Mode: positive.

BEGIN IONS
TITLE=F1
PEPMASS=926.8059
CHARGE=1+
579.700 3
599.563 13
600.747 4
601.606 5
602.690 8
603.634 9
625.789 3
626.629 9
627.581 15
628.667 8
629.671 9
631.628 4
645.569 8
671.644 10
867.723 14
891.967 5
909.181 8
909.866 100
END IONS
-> Ion formula probably C59H106NO6+. What was isolated is the M+2 isotope of that ion. Eluted at 4179 s.

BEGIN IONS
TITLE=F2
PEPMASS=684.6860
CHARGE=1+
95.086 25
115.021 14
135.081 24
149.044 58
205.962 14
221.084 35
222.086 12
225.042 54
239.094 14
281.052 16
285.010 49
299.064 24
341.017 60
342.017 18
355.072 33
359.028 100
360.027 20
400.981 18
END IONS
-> Low-mass fragments fit 135.081 C9H11O+, 95.086 C7H11+. No formula scored well. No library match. Eluted at 4133 s.

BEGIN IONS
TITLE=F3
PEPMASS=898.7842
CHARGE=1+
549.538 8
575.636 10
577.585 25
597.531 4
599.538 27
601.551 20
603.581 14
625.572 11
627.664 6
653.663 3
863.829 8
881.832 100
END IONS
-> Ion formula probably C57H104NO6+. Much of the strong signal is not assigned to this ion. Eluted at 4181 s.

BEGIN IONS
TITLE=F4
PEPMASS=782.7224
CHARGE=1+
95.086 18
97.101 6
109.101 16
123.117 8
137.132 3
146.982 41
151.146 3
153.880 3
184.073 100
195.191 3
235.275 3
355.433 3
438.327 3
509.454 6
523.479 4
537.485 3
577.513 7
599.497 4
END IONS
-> Low-mass fragments fit 123.117 C9H15+, 109.101 C8H13+, 97.101 C7H13+, 95.086 C7H11+. No formula scored well. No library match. Eluted at 4147 s.

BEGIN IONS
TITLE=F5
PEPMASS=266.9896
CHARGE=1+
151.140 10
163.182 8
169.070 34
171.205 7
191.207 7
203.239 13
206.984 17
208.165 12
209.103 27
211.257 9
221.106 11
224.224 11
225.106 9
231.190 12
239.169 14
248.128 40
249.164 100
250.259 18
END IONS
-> Likely inorganic or metal-containing ion. This scan alone may not settle the call. Eluted at 4172 s.

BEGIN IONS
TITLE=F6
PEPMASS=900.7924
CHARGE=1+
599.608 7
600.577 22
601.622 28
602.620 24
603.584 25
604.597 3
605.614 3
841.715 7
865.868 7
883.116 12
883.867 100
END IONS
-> Ion formula probably C57H104NO6+. What was isolated is the M+2 isotope of that ion. Eluted at 4162 s.

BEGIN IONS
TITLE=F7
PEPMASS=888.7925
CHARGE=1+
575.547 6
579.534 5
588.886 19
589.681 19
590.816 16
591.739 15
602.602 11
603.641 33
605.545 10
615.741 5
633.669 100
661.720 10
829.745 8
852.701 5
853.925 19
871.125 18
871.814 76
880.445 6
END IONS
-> Ion formula probably C56H104NO6+. What was isolated is the M+2 isotope of that ion. Eluted at 4185 s.

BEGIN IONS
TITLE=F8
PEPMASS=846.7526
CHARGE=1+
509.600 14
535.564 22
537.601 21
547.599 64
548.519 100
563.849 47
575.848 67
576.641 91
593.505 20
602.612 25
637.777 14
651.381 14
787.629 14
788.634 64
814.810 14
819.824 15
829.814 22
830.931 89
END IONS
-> Composition C53H100NO6+; not identified further. This scan alone may not settle the call. Eluted at 4141 s.

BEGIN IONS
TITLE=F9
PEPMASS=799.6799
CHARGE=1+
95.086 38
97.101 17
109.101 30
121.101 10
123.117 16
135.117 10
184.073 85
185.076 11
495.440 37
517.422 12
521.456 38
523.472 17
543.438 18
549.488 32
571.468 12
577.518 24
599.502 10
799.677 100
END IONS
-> Low-mass fragments fit 135.117 C10H15+, 123.117 C9H15+, 121.101 C9H13+, 109.101 C8H13+, 97.101 C7H13+, 95.086 C7H11+. No formula scored well. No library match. Eluted at 4138 s.

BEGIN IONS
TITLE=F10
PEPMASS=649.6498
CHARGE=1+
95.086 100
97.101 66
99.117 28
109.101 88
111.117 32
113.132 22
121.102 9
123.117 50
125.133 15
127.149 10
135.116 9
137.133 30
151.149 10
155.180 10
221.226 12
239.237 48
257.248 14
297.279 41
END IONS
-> Tentative formulas, best first: C43H85O3+ (85% of fragment height). Top candidate: [M+H]+ of C43H84O3. If C43H85O3+: main product ions: 297.279 C19H37O2+, 257.248 C16H33O2+, 239.237 C16H31O+, 221.226 C16H29+, 155.180 C11H23+, 151.149 C11H19+, 137.133 C10H17+, 135.116 C10H15+, 125.133 C9H17+, 123.117 C9H15+, 121.102 C9H13+, 113.132 C8H17+, 111.117 C8H15+, 109.101 C8H13+, 99.117 C7H15+, 97.101 C7H13+, 95.086 C7H11+. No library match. Eluted at 4126 s.

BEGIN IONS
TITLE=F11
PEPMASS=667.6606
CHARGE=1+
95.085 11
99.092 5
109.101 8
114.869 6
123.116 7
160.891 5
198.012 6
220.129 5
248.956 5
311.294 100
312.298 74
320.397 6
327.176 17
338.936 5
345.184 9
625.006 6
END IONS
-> Low-mass fragments fit 123.116 C9H15+, 109.101 C8H13+, 95.085 C7H11+. No formula scored well. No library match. Eluted at 4129 s.

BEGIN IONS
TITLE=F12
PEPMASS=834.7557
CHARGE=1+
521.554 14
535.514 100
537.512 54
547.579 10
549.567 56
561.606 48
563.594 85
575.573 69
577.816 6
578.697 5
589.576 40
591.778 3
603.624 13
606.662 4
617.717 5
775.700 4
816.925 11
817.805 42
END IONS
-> Ion formula probably C52H100NO6+. Eluted at 4163 s.

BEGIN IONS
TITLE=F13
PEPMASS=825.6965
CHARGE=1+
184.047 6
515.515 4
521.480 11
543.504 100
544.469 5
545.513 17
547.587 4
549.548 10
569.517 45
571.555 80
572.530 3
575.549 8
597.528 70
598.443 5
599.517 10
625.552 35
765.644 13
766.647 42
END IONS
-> Ion formula probably C51H94NaO6+. This scan alone may not settle the call. Eluted at 4143 s.

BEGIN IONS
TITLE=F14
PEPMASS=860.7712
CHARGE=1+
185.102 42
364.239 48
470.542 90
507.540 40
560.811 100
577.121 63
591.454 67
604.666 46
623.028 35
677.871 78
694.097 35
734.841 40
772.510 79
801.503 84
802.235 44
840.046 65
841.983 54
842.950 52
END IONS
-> Ion formula probably C54H102NO6+. Eluted at 4171 s.

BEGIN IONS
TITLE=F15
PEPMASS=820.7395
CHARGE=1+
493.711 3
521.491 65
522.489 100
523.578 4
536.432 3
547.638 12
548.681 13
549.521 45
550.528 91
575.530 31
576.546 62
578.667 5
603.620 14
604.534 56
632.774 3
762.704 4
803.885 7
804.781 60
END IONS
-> Ion formula probably C51H98NO6+. Eluted at 4136 s.

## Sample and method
Organism or sample type: Homo sapiens
MS platform: LTQ Orbitrap Velos
Treatment: pandemic H1N1 influenza virus (Cal04)
Method: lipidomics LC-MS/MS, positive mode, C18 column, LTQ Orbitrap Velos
Material: cultured lung cells, lipid extract
Strain: Calu-3
Extract: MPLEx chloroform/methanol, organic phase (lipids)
Time: 7 h
Study: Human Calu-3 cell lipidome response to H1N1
